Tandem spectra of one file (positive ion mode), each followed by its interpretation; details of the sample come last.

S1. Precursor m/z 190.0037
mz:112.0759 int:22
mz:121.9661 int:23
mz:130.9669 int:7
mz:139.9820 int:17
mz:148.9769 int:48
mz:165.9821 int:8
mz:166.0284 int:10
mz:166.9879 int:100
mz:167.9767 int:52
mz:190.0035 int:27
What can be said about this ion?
Likely inorganic or metal-containing ion. RT 225 s.

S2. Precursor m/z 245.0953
mz:70.0658 int:6 [C4H8N+]
mz:128.9511 int:9
mz:141.0659 int:8 [C6H9N2O2+]
mz:169.0967 int:10 [C8H13N2O2+ loss of C2H4OS]
mz:176.9719 int:40
mz:181.0971 int:37 [C9H13N2O2+ loss of CH4OS]
mz:194.9826 int:10
mz:197.0918 int:100 [C9H13N2O3+ loss of CH4S]
mz:204.9666 int:17
mz:245.0963 int:60 [precursor]
Annotation?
Ion formula probably C10H17N2O3S+. RT 226 s.
Candidates for C10H16N2O3S [M+H]+, with the chance of each: 0.31 CSCCC1NC(=O)C2CC(O)CN2C1=O; 0.05 Cyclo(L-Pro-OMet), C[S+]([O-])CCC1NC(=O)C2CCCN2C1=O; 0.03 CSCCC1N=C(O)C2CCC(O)N2C1=O (in silico); 0.61 not listed

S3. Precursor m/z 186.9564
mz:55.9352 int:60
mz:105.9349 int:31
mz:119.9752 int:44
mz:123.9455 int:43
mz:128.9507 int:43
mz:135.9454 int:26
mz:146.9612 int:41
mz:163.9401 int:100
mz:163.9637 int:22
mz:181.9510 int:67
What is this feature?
Likely inorganic or metal-containing ion. RT 226 s.

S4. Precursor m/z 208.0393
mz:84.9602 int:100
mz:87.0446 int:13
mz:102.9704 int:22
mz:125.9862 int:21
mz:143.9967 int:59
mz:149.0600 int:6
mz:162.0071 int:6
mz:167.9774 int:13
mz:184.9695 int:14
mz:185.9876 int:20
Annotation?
Likely inorganic or metal-containing ion. RT 227 s.

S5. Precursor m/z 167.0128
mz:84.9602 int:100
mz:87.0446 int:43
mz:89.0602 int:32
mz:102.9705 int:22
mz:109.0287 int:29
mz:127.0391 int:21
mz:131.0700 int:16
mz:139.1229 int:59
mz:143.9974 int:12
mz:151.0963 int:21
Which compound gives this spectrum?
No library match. No formula scored well. Low-mass fragments fit 87.0446 C4H7O2+. RT 229 s.

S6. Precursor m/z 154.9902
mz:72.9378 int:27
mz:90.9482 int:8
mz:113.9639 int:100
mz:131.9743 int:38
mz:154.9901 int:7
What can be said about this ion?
Likely inorganic or metal-containing ion. RT 229 s.

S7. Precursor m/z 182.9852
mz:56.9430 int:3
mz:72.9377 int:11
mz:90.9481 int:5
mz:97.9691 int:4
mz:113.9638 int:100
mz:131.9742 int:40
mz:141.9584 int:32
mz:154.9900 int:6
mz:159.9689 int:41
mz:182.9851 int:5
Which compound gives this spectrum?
Likely inorganic or metal-containing ion. RT 232 s.

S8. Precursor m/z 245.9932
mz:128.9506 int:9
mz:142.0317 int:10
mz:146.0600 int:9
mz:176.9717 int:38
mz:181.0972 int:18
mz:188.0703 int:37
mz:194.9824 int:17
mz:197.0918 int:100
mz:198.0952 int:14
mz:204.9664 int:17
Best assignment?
Likely inorganic or metal-containing ion. A better scan would help confirm this. RT 233 s.

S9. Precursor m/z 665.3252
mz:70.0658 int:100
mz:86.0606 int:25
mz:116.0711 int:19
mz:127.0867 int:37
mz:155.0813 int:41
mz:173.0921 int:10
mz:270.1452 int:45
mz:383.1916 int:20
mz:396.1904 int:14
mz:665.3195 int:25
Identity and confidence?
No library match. No formula scored well. Low-mass fragments fit 173.0921 C7H13N2O3+, 127.0867 C6H11N2O+, 116.0711 C5H10NO2+, 86.0606 C4H8NO+, 70.0658 C4H8N+. Possible markers: 70.0658 (proline immonium). RT 234 s.

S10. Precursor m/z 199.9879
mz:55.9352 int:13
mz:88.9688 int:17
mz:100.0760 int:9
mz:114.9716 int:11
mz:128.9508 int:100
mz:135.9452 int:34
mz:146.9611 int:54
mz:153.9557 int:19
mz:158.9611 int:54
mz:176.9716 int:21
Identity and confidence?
Likely inorganic or metal-containing ion. RT 234 s.

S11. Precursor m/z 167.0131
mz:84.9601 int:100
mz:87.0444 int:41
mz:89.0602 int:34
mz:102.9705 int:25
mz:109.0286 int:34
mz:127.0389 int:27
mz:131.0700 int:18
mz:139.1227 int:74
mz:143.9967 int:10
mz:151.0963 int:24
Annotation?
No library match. No formula scored well. RT 240 s.

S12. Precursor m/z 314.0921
mz:61.0114 int:22 [C2H5S+]
mz:75.0269 int:9 [C3H7S+]
mz:97.0287 int:12 [C5H5O2+]
mz:103.0214 int:4
mz:145.0316 int:23 [C6H9O2S+]
mz:152.0565 int:100 [C5H6N5O+ protonated guanine]
mz:163.0421 int:39 [C6H11O3S+ (*C1OC(CSC)C(O)C1O)]
What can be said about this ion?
Likely CSCC1OC(n2cnc3c(=O)[nH]c(N)nc32)C(O)C1O (C11H15N5O4S, [M+H]+). RT 240 s.
Candidates for C11H15N5O4S [M+H]+, with the chance of each: 0.74 CSCC1OC(n2cnc3c(=O)[nH]c(N)nc32)C(O)C1O; 0.26 not listed

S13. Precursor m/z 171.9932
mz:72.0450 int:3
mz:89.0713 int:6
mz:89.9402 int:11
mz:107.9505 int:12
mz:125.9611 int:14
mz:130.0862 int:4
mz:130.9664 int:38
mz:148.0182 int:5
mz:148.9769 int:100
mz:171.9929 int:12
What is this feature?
Likely inorganic or metal-containing ion. RT 241 s.

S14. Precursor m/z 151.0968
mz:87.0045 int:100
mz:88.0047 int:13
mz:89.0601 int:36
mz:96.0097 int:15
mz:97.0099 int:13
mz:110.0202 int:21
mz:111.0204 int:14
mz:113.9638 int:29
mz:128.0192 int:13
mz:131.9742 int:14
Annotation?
Ion formula probably C6H15O4+. Much of the strong signal is not assigned to this ion. RT 241 s.

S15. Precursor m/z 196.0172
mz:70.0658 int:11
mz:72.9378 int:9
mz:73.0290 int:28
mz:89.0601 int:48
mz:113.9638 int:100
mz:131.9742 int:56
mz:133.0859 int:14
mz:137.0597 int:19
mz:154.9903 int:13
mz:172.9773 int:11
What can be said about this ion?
Likely iron adduct ion: FeC6H10N3O+. RT 243 s.

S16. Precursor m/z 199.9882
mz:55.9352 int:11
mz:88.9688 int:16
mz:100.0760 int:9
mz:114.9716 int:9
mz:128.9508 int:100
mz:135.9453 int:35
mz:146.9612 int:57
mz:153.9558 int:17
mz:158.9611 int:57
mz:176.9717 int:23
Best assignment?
Likely inorganic or metal-containing ion. RT 245 s.

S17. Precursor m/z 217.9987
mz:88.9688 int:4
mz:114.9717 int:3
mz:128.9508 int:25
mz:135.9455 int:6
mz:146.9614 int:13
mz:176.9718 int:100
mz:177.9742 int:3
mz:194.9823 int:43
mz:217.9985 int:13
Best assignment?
Likely inorganic or metal-containing ion. RT 245 s.

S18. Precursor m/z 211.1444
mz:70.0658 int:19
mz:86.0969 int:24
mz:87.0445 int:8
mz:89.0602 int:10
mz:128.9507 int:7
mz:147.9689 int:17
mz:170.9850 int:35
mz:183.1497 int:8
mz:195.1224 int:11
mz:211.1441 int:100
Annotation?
Ion formula C11H19N2O2+; adduct and structure open. May be an in-source fragment. RT 245 s.

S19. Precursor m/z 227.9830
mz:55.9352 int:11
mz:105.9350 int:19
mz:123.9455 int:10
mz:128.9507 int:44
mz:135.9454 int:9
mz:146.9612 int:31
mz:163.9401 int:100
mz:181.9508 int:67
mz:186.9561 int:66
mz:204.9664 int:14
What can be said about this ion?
Likely inorganic or metal-containing ion. RT 247 s.

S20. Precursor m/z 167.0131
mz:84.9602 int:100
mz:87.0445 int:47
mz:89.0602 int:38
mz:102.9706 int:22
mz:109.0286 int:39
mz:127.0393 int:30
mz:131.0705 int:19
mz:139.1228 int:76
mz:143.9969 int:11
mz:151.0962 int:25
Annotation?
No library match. No formula scored well. RT 250 s.

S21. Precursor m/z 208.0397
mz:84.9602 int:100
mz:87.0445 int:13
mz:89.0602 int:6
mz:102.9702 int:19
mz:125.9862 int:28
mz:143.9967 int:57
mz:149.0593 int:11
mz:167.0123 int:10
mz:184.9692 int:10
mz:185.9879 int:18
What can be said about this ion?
Likely inorganic or metal-containing ion. RT 251 s.

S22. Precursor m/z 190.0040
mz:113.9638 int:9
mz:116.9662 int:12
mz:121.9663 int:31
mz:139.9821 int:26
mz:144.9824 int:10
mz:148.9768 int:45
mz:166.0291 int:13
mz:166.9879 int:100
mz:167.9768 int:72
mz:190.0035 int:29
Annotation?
Likely inorganic or metal-containing ion. RT 252 s.

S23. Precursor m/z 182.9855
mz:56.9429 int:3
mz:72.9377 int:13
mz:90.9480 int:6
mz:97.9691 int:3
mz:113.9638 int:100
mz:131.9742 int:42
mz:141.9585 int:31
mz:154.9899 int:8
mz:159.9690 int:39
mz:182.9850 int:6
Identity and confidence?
Likely inorganic or metal-containing ion. RT 253 s.

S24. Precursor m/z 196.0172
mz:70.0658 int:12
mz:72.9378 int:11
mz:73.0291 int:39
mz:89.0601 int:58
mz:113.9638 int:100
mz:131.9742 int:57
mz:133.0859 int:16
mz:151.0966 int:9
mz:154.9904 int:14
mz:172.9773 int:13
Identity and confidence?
Likely iron adduct ion: FeC6H10N3O+. RT 253 s.

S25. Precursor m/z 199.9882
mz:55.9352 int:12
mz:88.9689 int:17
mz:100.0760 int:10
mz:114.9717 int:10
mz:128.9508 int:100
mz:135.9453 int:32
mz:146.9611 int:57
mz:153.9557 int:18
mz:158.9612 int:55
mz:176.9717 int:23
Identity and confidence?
Likely inorganic or metal-containing ion. RT 256 s.

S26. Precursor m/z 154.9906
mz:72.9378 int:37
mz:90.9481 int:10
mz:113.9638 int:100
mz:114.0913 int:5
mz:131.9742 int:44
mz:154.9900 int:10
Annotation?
Likely inorganic or metal-containing ion. RT 257 s.

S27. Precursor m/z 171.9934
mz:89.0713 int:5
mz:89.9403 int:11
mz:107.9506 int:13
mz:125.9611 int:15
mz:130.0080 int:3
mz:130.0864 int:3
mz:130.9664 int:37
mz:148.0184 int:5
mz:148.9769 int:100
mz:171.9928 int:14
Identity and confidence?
Likely inorganic or metal-containing ion. RT 259 s.

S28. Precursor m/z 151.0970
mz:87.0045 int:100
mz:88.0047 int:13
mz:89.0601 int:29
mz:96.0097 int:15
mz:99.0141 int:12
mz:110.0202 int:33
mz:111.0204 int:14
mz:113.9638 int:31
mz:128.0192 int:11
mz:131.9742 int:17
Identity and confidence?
Ion formula probably C6H15O4+. Much of the strong signal is not assigned to this ion. RT 259 s.

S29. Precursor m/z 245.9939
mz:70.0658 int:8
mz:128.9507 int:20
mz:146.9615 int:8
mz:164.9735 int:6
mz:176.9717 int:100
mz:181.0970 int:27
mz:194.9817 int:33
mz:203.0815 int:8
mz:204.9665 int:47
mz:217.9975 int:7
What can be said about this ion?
Likely inorganic or metal-containing ion. RT 261 s.

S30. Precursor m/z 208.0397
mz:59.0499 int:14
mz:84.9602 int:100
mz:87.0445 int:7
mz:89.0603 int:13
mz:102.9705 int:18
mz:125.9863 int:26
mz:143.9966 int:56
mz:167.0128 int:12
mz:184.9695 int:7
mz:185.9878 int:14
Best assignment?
Likely inorganic or metal-containing ion. A better scan would help confirm this. RT 263 s.

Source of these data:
Listed for the study as a whole: Maribacter ulvicola strain DSM 15366, Algoriphagus sp. PR1, Zobellia uliginosa, Labrenzia sp. 011
Study design: Marine bacteria were cultured in marine broth and extracted by solid-phase extraction with stepwise methanol elution (20, 50, 100%). The data are for metabolite profiling of the extracts, with no defined comparison.
Medium: marine broth
Extract: SPE with methanol steps (20, 50, 100%)
Project: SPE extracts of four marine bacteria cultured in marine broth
